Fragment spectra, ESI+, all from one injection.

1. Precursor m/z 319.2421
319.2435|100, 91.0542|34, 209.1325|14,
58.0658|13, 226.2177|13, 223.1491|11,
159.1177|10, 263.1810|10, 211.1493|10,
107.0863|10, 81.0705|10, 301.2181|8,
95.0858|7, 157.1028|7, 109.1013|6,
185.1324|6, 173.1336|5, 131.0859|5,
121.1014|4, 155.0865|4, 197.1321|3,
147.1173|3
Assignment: Composition C24H31+; not identified further. A better scan would help confirm this. Estimated probability 0.91. Retention 271 s.
Assigned peaks: m/z 319.2435 precursor | m/z 223.1491 C17H19+ loss of C7H12 | m/z 211.1493 C16H19+ loss of C8H12 | m/z 209.1325 C16H17+ loss of C8H14 | m/z 197.1321 C15H17+ loss of C9H14 | m/z 185.1324 C14H17+ loss of C10H14 | m/z 173.1336 C13H17+ loss of C11H14 | m/z 159.1177 C12H15+ loss of C12H16 | m/z 155.0865 C12H11+ loss of C12H20 | m/z 147.1173 C11H15+ loss of C13H16 | m/z 131.0859 C10H11+ loss of C14H20 | m/z 121.1014 C9H13+ loss of C15H18 | m/z 109.1013 C8H13+ | m/z 107.0863 C8H11+ | m/z 95.0858 C7H11+ | m/z 91.0542 C7H7+ | m/z 81.0705 C6H9+

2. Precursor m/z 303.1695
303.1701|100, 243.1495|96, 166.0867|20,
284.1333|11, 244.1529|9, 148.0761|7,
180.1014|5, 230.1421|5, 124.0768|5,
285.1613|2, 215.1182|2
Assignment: [M+H]+ of C17H22N2O3; a weak lead is CCC1=C(C)C(=O)NC1=Cc1[nH]c(C)c(CCC(=O)O)c1C or something close to it. Likely class: Tetrapyrroles and derivatives. Estimated probability 0.51. Retention 272 s.
Structure candidates for C17H22N2O3 [M+H]+, most likely first: CCC1=C(C)C(=O)NC1=Cc1[nH]c(C)c(CCC(=O)O)c1C (29%) | CCC1=C(CC)C(=Cc2[nH]cc(CCC(=O)O)c2C)NC1=O (5%) | CCC1=C(C)C(=O)NC1=Cc1cc(C)c(CCCC(=O)O)[nH]1 (4%) | other (62%)
Assigned peaks: m/z 303.1701 precursor | m/z 243.1495 C15H19N2O+ loss of C2H4O2 | m/z 180.1014 C10H14NO2+ loss of C7H9NO | m/z 166.0867 C9H12NO2+ loss of C8H11NO | m/z 148.0761 C9H10NO+ loss of C8H13NO2 | m/z 124.0768 C7H10NO+ loss of C10H13NO2

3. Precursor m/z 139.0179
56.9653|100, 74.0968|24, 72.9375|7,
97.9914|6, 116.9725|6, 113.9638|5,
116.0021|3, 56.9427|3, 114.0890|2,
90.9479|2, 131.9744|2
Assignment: Likely inorganic or metal-containing ion. Estimated probability 0.80. Retention 274 s.

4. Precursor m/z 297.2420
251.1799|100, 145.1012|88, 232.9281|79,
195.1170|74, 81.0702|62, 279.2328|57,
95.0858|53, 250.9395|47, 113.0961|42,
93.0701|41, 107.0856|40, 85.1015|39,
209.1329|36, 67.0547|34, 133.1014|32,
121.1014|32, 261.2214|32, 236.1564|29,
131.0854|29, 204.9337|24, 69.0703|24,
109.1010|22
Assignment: Composition C18H33O3+; not identified further. Estimated probability 1.00. Retention 275 s.
Assigned peaks: m/z 279.2328 C18H31O2+ loss of H2O | m/z 261.2214 C18H29O+ loss of 2 H2O | m/z 145.1012 C11H13+ loss of C7H20O3 | m/z 133.1014 C10H13+ loss of C8H20O3 | m/z 131.0854 C10H11+ loss of C8H22O3 | m/z 121.1014 C9H13+ loss of C9H20O3 | m/z 113.0961 C7H13O+ loss of C11H20O2 | m/z 109.1010 C8H13+ loss of C10H20O3 | m/z 107.0856 C8H11+ loss of C10H22O3 | m/z 95.0858 C7H11+ | m/z 93.0701 C7H9+ | m/z 85.1015 C6H13+ | m/z 81.0702 C6H9+ | m/z 69.0703 C5H9+ | m/z 67.0547 C5H7+

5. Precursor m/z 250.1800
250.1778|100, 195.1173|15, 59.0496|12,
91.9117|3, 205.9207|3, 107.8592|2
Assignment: By mass alone: 59.0496 C3H7O+. Tentative formulas, best first: C15H24NO2+ (score 0.11, explains 28%). Retention 278 s.

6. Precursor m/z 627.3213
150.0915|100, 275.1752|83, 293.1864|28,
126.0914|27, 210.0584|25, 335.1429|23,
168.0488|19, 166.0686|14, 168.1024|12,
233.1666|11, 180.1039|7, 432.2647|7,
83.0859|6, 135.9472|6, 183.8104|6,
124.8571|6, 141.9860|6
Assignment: Likely formula C33H46N4O6S ([M+H]+, ion C33H47N4O6S+). Estimated probability 0.80. Retention 278 s.
Assigned peaks: m/z 432.2647 C27H34N3O2+ loss of C6H13NO4S | m/z 293.1864 C16H25N2O3+ | m/z 275.1752 C16H23N2O2+ | m/z 210.0584 C10H12NO2S+ | m/z 168.1024 C9H14NO2+ | m/z 166.0686 C9H12NS+ | m/z 150.0915 C9H12NO+ | m/z 126.0914 C7H12NO+ | m/z 83.0859 C6H11+

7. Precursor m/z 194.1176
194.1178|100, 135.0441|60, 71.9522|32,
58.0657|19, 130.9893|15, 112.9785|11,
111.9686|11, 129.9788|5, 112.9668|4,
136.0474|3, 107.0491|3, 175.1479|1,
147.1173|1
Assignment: Likely formula C11H16NO2 ([M]+, ion C11H16NO2+). Estimated probability 0.81. Retention 279 s.
Structure candidates for C11H16NO2 [M]+, most likely first: (4-carboxyphenyl)methyl-trimethylazanium, C[N+](C)(C)Cc1ccc(C(=O)O)cc1 (48%) | (3-carboxyphenyl)methyl-trimethylazanium, C[N+](C)(C)Cc1cccc(C(=O)O)c1 (3%) | other (49%)
Assigned peaks: m/z 194.1178 precursor | m/z 135.0441 C8H7O2+ loss of C3H9N | m/z 107.0491 C7H7O+ loss of C4H9NO | m/z 58.0657 C3H8N+ loss of C8H8O2

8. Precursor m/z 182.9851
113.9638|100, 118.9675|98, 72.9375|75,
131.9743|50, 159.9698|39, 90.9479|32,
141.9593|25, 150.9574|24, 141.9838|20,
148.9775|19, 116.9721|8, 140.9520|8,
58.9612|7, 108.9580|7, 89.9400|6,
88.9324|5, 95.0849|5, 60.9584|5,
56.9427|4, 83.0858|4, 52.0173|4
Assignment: Likely inorganic or metal-containing ion. Estimated probability 0.80. Retention 279 s.

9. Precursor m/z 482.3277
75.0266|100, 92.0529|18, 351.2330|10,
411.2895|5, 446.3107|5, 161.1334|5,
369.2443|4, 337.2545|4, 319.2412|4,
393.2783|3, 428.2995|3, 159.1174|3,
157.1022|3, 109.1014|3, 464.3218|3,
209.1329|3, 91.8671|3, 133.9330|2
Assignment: [M+H]+ of C27H47NO4S; best candidate, uncertain: CSCCNC(=O)CCC(C)C1CCC2C3C(O)C(O)C4CC(O)CCC4(C)C3CCC12C. Likely class: Steroids and steroid derivatives. Estimated probability 0.54. Retention 281 s.
Structure candidates for C27H47NO4S [M+H]+, most likely first: CSCCNC(=O)CCC(C)C1CCC2C3C(O)C(O)C4CC(O)CCC4(C)C3CCC12C (54%) | CSCCNC(=O)CCC(C)C1CCC2C3C(O)CC4CC(O)CCC4(C)C3CC(O)C12C (17%) | other (29%)
Assigned peaks: m/z 446.3107 C27H44NO2S+ loss of 2 H2O | m/z 161.1334 C12H17+ | m/z 92.0529 C3H10NS+ | m/z 75.0266 C3H7S+

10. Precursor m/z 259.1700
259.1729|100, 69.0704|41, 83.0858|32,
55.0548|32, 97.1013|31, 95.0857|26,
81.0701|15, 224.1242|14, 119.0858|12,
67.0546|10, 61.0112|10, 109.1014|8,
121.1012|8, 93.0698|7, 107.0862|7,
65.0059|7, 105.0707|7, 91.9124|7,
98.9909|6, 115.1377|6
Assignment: Tentative formulas, best first: C17H23O2+ (score 0.56, explains 72%). Assuming C17H23O2+: main product ions: 121.1012 C9H13+, 119.0858 C9H11+, 109.1014 C8H13+, 107.0862 C8H11+, 105.0707 C8H9+, 97.1013 C7H13+, 95.0857 C7H11+, 93.0698 C7H9+, 83.0858 C6H11+, 81.0701 C6H9+, 69.0704 C5H9+, 67.0546 C5H7+, 55.0548 C4H7+. Retention 282 s.

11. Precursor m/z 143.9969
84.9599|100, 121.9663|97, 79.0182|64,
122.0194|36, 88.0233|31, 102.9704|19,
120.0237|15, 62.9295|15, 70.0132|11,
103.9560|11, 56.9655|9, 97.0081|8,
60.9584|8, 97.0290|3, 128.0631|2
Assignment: Likely inorganic or metal-containing ion. A better scan would help confirm this. Estimated probability 0.78. Retention 284 s.

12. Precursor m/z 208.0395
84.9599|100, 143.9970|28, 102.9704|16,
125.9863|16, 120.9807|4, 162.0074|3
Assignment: Likely calcium adduct ion: CaC7H10N3O2+. Estimated probability 0.80. Retention 286 s.

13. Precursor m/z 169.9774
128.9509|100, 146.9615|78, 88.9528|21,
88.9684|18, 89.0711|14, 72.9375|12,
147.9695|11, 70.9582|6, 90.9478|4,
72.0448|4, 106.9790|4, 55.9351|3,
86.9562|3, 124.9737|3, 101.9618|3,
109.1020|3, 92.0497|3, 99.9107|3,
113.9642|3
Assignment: Likely inorganic or metal-containing ion. Estimated probability 0.80. Retention 287 s.

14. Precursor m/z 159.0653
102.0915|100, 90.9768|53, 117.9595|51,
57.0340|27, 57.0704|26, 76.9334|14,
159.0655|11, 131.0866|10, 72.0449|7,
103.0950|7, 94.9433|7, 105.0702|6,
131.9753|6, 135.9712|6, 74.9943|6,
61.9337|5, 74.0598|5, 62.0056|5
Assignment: Tentative composition C7H11O4+. The call may need more than this one scan. Retention 287 s.

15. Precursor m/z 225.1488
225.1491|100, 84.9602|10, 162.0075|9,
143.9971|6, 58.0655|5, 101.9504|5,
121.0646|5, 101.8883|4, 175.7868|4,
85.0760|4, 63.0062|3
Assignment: Tentative composition C13H21O3+. The call may need more than this one scan. Retention 288 s.

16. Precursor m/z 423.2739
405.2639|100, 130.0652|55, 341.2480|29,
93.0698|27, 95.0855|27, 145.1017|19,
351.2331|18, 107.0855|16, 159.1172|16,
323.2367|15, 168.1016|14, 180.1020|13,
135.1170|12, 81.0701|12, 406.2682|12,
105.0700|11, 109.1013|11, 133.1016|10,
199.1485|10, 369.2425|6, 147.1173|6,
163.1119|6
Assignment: Likely formula C24H38O6 ([M+H]+, ion C24H39O6+). A better scan would help confirm this. Estimated probability 0.88. Retention 292 s.
Assigned peaks: m/z 405.2639 C24H37O5+ loss of H2O | m/z 369.2425 C24H33O3+ loss of 3 H2O | m/z 351.2331 C24H31O2+ loss of H8O4 | m/z 341.2480 C23H33O2+ loss of CH6O4 | m/z 323.2367 C23H31O+ loss of CH8O5 | m/z 199.1485 C15H19+ | m/z 163.1119 C11H15O+ | m/z 159.1172 C12H15+ | m/z 147.1173 C11H15+ | m/z 145.1017 C11H13+ | m/z 135.1170 C10H15+ | m/z 133.1016 C10H13+ | m/z 109.1013 C8H13+ | m/z 107.0855 C8H11+ | m/z 105.0700 C8H9+ | m/z 95.0855 C7H11+ | m/z 93.0698 C7H9+ | m/z 81.0701 C6H9+

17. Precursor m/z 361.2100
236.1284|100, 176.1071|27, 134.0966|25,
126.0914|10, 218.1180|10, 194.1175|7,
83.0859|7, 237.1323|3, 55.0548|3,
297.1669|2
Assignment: By mass alone: 134.0966 C9H12N+, 126.0914 C7H12NO+, 83.0859 C6H11+. Retention 292 s.

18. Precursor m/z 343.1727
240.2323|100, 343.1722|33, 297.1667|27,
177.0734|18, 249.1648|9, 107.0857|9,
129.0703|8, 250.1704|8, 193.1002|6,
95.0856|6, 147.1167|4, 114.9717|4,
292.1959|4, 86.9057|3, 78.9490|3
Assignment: Neutral losses: CH2O2 to 297.1667. By mass alone: 129.0703 C10H9+, 107.0857 C8H11+, 95.0856 C7H11+. Retention 292 s.

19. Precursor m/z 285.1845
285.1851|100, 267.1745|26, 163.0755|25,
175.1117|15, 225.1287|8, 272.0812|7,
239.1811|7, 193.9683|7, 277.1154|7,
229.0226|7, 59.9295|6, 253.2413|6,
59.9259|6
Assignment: Likely formula C19H24O2 ([M+H]+, ion C19H25O2+). Estimated probability 0.87. Retention 292 s.
Structure candidates for C19H24O2 [M+H]+, most likely first: androst-4,9(11)-dien-3,17-dione, CC12CCC(=O)C=C1CCC1C2=CCC2(C)C(=O)CCC12 (32%) | CCc1cc(C)cc(C)c1C1=C(O)C2CCCCC2C1=O (11%) | CC12CCC(O)=CC1=CCC1C2=CCC2(C)C(=O)CCC12 (6%) | other (51%)
Assigned peaks: m/z 285.1851 precursor | m/z 267.1745 C19H23O+ loss of H2O | m/z 225.1287 C16H17O+ loss of C3H8O | m/z 175.1117 C12H15O+ loss of C7H10O | m/z 163.0755 C10H11O2+ loss of C9H14

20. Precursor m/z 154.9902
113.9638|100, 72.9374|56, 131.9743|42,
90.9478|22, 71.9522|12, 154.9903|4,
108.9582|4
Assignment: Likely inorganic or metal-containing ion. Estimated probability 0.80. Retention 297 s.

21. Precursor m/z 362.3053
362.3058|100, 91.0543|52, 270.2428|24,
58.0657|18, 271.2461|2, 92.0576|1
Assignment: [M]+ of C23H40NO2; probably C[N+](C)(CCCCCCCCCCCCCC(=O)O)Cc1ccccc1 or a near isomer. Likely class: Benzene and substituted derivatives. Estimated probability 0.77. Retention 299 s.
Structure candidates for C23H40NO2 [M]+, most likely first: C[N+](C)(CCCCCCCCCCCCCC(=O)O)Cc1ccccc1 (77%) | other (23%)
Assigned peaks: m/z 362.3058 precursor | m/z 270.2428 C16H32NO2+ loss of C7H8 | m/z 91.0543 C7H7+ | m/z 58.0657 C3H8N+

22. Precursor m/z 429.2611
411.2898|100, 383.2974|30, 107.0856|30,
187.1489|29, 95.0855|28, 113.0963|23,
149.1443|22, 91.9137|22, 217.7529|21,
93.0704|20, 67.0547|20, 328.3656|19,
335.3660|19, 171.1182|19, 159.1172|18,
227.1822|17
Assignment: By mass alone: 159.1172 C12H15+, 113.0963 C7H13O+, 107.0856 C8H11+, 95.0855 C7H11+, 93.0704 C7H9+, 67.0547 C5H7+. Retention 301 s.

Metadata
Source: Rattus norvegicus
Acquired on: Q Exactive
Study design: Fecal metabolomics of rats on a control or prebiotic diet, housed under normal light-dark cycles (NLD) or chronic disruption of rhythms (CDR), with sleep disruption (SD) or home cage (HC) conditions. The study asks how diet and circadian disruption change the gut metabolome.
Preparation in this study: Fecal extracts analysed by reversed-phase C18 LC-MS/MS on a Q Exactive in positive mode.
Setting: chronic disruption of rhythms
Material: feces
Treatment: control diet
Title: ONR Primary - Rat - fecal
